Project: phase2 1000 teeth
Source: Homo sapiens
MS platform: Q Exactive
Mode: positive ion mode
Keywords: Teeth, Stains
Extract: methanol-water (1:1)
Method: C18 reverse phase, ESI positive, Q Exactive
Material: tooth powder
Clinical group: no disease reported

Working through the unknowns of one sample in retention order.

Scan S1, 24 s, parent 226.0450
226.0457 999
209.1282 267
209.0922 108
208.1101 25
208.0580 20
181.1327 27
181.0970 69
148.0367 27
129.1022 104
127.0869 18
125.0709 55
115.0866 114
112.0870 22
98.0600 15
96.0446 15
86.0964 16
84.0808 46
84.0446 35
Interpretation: Low-mass fragments fit 96.0446 C5H6NO+, 84.0446 C4H6NO+.

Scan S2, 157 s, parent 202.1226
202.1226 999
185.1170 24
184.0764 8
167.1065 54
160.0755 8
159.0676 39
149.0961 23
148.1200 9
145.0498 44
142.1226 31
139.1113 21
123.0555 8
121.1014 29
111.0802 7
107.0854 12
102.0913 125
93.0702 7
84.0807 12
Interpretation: Best ion formula, uncertain: C13H16NO+. Estimated probability 0.65.
Peak formulas, by exact mass: 84.0807 C5H10N+ loss of C8H6O; 93.0702 C7H9+ loss of C6H7NO; 102.0913 C5H12NO+ loss of C8H4; 107.0854 C8H11+ loss of C5H5NO; 111.0802 C7H11O+ loss of C6H5N; 121.1014 C9H13+ loss of C4H3NO; 149.0961 C10H13O+ loss of C3H3N; 159.0676 C10H9NO+•; 160.0755 C10H10NO+ loss of C3H6; 202.1226 C13H16NO+ (precursor)

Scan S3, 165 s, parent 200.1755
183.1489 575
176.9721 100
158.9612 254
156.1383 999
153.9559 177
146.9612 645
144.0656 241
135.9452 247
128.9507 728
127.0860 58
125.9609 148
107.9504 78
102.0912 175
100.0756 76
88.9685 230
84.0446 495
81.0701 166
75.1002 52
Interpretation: Ion formula C10H22N3O+; adduct and structure open.

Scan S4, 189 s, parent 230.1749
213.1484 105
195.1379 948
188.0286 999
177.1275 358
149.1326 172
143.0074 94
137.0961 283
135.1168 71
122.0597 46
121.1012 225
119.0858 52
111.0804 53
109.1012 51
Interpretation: Ion C12H24NO3+, likely [M+NH4]+ of C12H20O3; structure open. Estimated probability 0.93.
Peak formulas, by exact mass: 109.1012 C8H13+ loss of C4H11NO3; 111.0804 C7H11O+ loss of C5H13NO2; 119.0858 C9H11+ loss of C3H13NO3; 121.1012 C9H13+ loss of C3H11NO3; 135.1168 C10H15+ loss of C2H9NO3; 137.0961 C9H13O+ loss of C3H11NO2; 149.1326 C11H17+ loss of CH7NO3; 177.1275 C12H17O+ loss of 2 H2O + NH3; 195.1379 C12H19O2+ loss of H2O + NH3; 213.1484 C12H21O3+ loss of NH3

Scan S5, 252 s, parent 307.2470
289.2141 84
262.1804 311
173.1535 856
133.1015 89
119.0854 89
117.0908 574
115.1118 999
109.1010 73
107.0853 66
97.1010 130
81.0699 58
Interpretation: Ion C16H35O5+, likely [M+H]+ of C16H34O5; structure open. Estimated probability 0.82.
Peak formulas, by exact mass: 81.0699 C6H9+; 97.1010 C7H13+; 107.0853 C8H11+; 109.1010 C8H13+ loss of C8H22O5; 115.1118 C7H15O+ loss of C9H20O4; 117.0908 C6H13O2+ loss of C10H22O3; 119.0854 C9H11+ loss of C7H24O5; 133.1015 C10H13+ loss of C6H22O5; 173.1535 C10H21O2+ loss of C6H14O3
Structure candidates for C16H34O5 [M+H]+, most likely first: 0.19 CCCCOCC(C)OCC(C)OCC(C)OCC(C)O; 0.14 3-[3-[3-(3-butoxypropoxy)propoxy]propoxy]propan-1-ol, CCCCOCCCOCCCOCCCOCCCO; 0.04 2-[2-[2-(2-butoxypropoxy)propoxy]propoxy]propan-1-ol, CCCCOC(C)COC(C)COC(C)COC(C)CO; 0.63 none of these

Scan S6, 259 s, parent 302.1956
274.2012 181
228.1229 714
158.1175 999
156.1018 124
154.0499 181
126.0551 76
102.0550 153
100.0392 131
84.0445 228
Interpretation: Ion C15H28NO5+, likely [M+H]+ of C15H27NO5; structure open. Estimated probability 0.88.
Peak formulas, by exact mass: 84.0445 C4H6NO+; 100.0392 C4H6NO2+; 102.0550 C4H8NO2+; 126.0551 C6H8NO2+ loss of C9H20O3; 154.0499 C7H8NO3+ loss of C8H20O2; 156.1018 C8H14NO2+ loss of C7H14O3; 158.1175 C8H16NO2+ loss of C7H12O3; 228.1229 C11H18NO4+ loss of C4H10O; 274.2012 C14H28NO4+ loss of CO

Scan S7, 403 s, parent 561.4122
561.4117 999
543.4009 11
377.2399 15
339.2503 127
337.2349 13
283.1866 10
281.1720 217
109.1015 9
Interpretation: Ion C32H58NaO6+, likely [M+Na]+ of C32H58O6; structure open. This ion alone may not settle the call. Estimated probability 0.76.
Peak formulas, by exact mass: 109.1015 C8H13+; 281.1720 C14H26NaO4+; 283.1866 C14H28NaO4+; 337.2349 C18H34NaO4+; 339.2503 C18H36NaO4+; 543.4009 C32H56NaO5+ loss of H2O; 561.4117 C32H58NaO6+ (precursor)

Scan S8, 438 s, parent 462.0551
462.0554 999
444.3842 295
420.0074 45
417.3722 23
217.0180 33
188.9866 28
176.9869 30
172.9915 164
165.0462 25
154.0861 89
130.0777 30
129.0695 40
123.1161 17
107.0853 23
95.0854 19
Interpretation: Losses from the precursor: C3H6 to 420.0074. Low-mass fragments fit 154.0861 C8H12NO2+, 129.0695 C10H9+, 123.1161 C9H15+, 107.0853 C8H11+, 95.0854 C7H11+.

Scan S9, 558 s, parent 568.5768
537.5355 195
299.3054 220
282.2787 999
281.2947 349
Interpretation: Ion C35H74N3O2+, likely [M+NH4]+ of C35H70N2O2; structure open. Estimated probability 0.72.
Peak formulas, by exact mass: 281.2947 C18H37N2+; 282.2787 C18H36NO+; 299.3054 C18H39N2O+; 537.5355 C34H69N2O2+ loss of CH5N
Structure candidates for C35H70N2O2 [M+NH4]+, most likely first: 0.43 N-[2-(hexadecanoylamino)ethyl]heptadecanamide, CCCCCCCCCCCCCCCCC(=O)NCCNC(=O)CCCCCCCCCCCCCCC; 0.57 none of these
